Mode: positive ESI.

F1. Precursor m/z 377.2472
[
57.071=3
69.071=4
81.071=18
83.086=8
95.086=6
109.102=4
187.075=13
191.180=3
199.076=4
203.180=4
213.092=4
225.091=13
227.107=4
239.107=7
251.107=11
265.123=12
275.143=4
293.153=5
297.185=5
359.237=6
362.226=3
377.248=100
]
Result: Best ion formula, uncertain: C26H33O2+. It comes off at 9.5 min.
Chance of each structure for C26H32O2 [M+H]+: CC(C)=CCCC(C)=CCCC(C)=CCC1=C(C)C(=O)c2ccccc2C1=O 0.38 | CC(C)=CCCC(C)=CCCC1(C)C=Cc2c(C)c(O)c3ccccc3c2O1 0.08 | other 0.54
Fragment ions: m/z 57.071 C4H9+ | m/z 69.071 C5H9+ | m/z 81.071 C6H9+ | m/z 83.086 C6H11+ | m/z 95.086 C7H11+ | m/z 109.102 C8H13+ | m/z 187.075 C12H11O2+ | m/z 191.180 C14H23+ | m/z 199.076 C13H11O2+ | m/z 203.180 C15H23+ | m/z 213.092 C14H13O2+ | m/z 225.091 C15H13O2+ | m/z 265.123 C18H17O2+ | m/z 275.143 C20H19O+ | m/z 362.226 C25H30O2+• | m/z 377.248 precursor

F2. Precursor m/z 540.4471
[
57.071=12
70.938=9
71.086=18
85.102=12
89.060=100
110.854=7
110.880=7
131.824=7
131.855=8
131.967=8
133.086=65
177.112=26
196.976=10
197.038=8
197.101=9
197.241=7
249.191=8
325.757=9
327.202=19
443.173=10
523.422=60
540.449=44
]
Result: Ion C28H62NO8+, likely [M+NH4]+ of C28H58O8; structure open. Likely class: Organooxygen compounds. It comes off at 9.5 min.
Chance of each structure for C28H58O8 [M+NH4]+: CCCCCCCCCCCCCCOCCOCCOCCOCCOCCOCCOCCO 0.39 | other 0.61
Fragment ions: m/z 57.071 C4H9+ | m/z 71.086 C5H11+ | m/z 85.102 C6H13+ | m/z 327.202 C14H31O8+ | m/z 523.422 C28H59O8+ (NH3 lost) | m/z 540.449 precursor

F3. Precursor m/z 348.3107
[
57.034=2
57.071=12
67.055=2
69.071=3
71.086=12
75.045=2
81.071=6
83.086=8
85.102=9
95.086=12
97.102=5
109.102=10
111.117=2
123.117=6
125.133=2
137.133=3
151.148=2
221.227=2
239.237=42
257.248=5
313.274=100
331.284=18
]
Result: Ion formula C19H42NO4+; adduct and structure open. It comes off at 9.5 min.

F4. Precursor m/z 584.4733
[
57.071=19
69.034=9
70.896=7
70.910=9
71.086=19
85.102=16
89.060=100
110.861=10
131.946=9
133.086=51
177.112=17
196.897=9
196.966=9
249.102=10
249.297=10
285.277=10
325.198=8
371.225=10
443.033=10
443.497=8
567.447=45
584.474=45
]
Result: Tentatively CCCCCCCCCCCCCCOCCOCCOCCOCCOCCOCCOCCOCCO or a related isomer (C30H62O9, [M+NH4]+). Likely class: Organooxygen compounds. It comes off at 9.5 min.
Chance of each structure for C30H62O9 [M+NH4]+: CCCCCCCCCCCCCCOCCOCCOCCOCCOCCOCCOCCOCCO 0.66 | other 0.34
Fragment ions: m/z 57.071 C4H9+ | m/z 69.034 C4H5O+ | m/z 71.086 C5H11+ | m/z 85.102 C6H13+ | m/z 89.060 C4H9O2+ | m/z 133.086 C6H13O3+ | m/z 177.112 C8H17O4+ | m/z 584.474 precursor

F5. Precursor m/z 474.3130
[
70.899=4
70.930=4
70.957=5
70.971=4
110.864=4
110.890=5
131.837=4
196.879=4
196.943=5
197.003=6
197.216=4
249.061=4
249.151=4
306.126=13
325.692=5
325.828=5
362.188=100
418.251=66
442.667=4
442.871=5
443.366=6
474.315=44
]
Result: Best ion formula, uncertain: C28H45NO3P+. A better scan would help confirm this. It comes off at 9.6 min.

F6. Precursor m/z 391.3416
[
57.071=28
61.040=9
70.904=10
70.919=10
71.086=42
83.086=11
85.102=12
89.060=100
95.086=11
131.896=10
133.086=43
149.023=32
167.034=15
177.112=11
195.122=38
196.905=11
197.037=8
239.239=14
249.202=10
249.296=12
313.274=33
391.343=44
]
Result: Ion C22H47O5+, likely [M+H]+ of C22H46O5; structure open. It comes off at 9.7 min.
Chance of each structure for C22H46O5 [M+H]+: 2-[2-[2-(2-tetradecoxyethoxy)ethoxy]ethoxy]ethanol, CCCCCCCCCCCCCCOCCOCCOCCOCCO 0.35 | 2-[2-(2-methoxy-3-tetradecoxypropoxy)ethoxy]ethanol, CCCCCCCCCCCCCCOCC(COCCOCCO)OC 0.08 | 2-[2-[2-(2-tetradecan-6-yloxyethoxy)ethoxy]ethoxy]ethanol, CCCCCCCCC(CCCCC)OCCOCCOCCOCCO 0.04 | 2-[2-[2-(2-tetradecan-7-yloxyethoxy)ethoxy]ethoxy]ethanol, CCCCCCCC(CCCCCC)OCCOCCOCCOCCO 0.03 | other 0.50
Fragment ions: m/z 57.071 C4H9+ | m/z 71.086 C5H11+ | m/z 83.086 C6H11+ | m/z 85.102 C6H13+ | m/z 95.086 C7H11+ | m/z 391.343 precursor

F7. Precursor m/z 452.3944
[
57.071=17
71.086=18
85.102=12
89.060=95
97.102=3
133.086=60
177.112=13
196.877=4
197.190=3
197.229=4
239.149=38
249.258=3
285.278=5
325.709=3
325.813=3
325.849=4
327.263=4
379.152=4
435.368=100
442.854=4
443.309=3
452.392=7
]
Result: Ion formula C24H54NO6+; adduct and structure open. Likely class: Organooxygen compounds. It comes off at 9.7 min.
Fragment ions: m/z 57.071 C4H9+ | m/z 71.086 C5H11+ | m/z 85.102 C6H13+ | m/z 239.149 C10H23O6+ | m/z 452.392 precursor

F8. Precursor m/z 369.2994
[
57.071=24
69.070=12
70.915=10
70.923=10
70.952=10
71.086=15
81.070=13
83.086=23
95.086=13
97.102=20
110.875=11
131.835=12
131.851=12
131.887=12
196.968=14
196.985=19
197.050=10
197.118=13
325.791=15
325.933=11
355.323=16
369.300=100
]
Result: Ion formula C22H41O4+; adduct and structure open. A better scan would help confirm this. It comes off at 9.7 min.

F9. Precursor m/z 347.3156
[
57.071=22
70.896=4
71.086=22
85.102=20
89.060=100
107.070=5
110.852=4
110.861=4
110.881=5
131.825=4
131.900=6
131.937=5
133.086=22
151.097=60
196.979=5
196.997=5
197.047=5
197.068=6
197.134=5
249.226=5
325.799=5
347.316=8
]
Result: Tentatively 2-[2-(2-tetradecoxyethoxy)ethoxy]ethanol, CCCCCCCCCCCCCCOCCOCCOCCO or a related isomer (C20H42O4, [M+H]+). Likely class: Organooxygen compounds. It comes off at 9.8 min.
Chance of each structure for C20H42O4 [M+H]+: 2-[2-(2-tetradecoxyethoxy)ethoxy]ethanol, CCCCCCCCCCCCCCOCCOCCOCCO 0.69 | other 0.31
Fragment ions: m/z 57.071 C4H9+ | m/z 71.086 C5H11+ | m/z 85.102 C6H13+ | m/z 107.070 C4H11O3+ | m/z 151.097 C6H15O4+ | m/z 347.316 precursor

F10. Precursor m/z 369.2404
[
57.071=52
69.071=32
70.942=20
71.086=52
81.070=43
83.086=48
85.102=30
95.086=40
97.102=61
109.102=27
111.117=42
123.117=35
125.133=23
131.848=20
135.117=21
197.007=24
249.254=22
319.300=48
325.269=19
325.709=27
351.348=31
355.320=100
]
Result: Best ion formula, uncertain: C22H34NaO3+. A better scan would help confirm this. It comes off at 9.9 min.
Fragment ions: m/z 57.071 C4H9+ | m/z 69.071 C5H9+ | m/z 71.086 C5H11+ | m/z 81.070 C6H9+ | m/z 83.086 C6H11+ | m/z 85.102 C6H13+ | m/z 95.086 C7H11+ | m/z 97.102 C7H13+ | m/z 109.102 C8H13+ | m/z 111.117 C8H15+ | m/z 123.117 C9H15+ | m/z 125.133 C9H17+ | m/z 135.117 C10H15+

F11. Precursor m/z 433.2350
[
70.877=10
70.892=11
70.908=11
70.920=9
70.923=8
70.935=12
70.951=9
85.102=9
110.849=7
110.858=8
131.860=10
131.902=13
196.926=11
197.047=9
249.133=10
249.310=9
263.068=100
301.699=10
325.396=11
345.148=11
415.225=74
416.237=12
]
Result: Losses from the precursor: H2O to 415.225. By mass alone: 85.102 C6H13+. It comes off at 10.0 min.

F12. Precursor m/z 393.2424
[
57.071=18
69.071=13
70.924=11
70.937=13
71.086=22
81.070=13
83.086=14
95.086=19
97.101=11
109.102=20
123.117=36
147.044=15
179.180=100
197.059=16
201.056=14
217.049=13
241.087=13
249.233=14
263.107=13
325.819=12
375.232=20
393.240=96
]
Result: By mass alone: 123.117 C9H15+, 109.102 C8H13+, 97.101 C7H13+, 95.086 C7H11+, 83.086 C6H11+, 81.070 C6H9+, 71.086 C5H11+, 69.071 C5H9+. It comes off at 10.0 min.

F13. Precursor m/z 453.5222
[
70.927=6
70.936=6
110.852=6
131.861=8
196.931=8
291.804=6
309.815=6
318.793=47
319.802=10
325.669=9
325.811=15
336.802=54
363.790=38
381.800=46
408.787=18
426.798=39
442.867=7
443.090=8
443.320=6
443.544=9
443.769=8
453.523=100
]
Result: Likely inorganic or metal-containing ion. It comes off at 10.1 min.

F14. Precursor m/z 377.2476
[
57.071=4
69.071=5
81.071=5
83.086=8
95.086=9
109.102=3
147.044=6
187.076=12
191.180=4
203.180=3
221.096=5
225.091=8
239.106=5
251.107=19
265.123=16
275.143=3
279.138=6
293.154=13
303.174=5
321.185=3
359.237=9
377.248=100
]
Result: Best ion formula, uncertain: C26H33O2+. It comes off at 10.1 min.
Chance of each structure for C26H32O2 [M+H]+: CC(C)=CCCC(C)=CCCC(C)=CCC1=C(C)C(=O)c2ccccc2C1=O 0.38 | CC(C)=CCCC(C)=CCCC1(C)C=Cc2c(C)c(O)c3ccccc3c2O1 0.08 | other 0.54
Fragment ions: m/z 57.071 C4H9+ | m/z 69.071 C5H9+ | m/z 81.071 C6H9+ | m/z 83.086 C6H11+ | m/z 95.086 C7H11+ | m/z 109.102 C8H13+ | m/z 147.044 C9H7O2+ | m/z 187.076 C12H11O2+ | m/z 191.180 C14H23+ | m/z 203.180 C15H23+ | m/z 265.123 C18H17O2+ | m/z 377.248 precursor

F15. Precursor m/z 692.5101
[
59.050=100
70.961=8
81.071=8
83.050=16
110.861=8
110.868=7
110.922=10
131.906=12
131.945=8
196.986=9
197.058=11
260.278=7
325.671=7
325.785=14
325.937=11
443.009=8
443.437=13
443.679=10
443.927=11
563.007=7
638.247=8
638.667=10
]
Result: Best ion formula, uncertain: C40H70NO8+. It comes off at 10.2 min.
Fragment ions: m/z 59.050 C3H7O+ | m/z 81.071 C6H9+ | m/z 83.050 C5H7O+

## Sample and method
Organism: Halapricum desulfurican
Mass spectrometer: Q Exactive
This injection: strain: HSR12-1; material: archaeal cells, intact polar lipids
Data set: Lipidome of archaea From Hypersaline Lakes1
Keywords: hypersaline lakes, lipids, archaea, sulfur-respiring haloarchaea
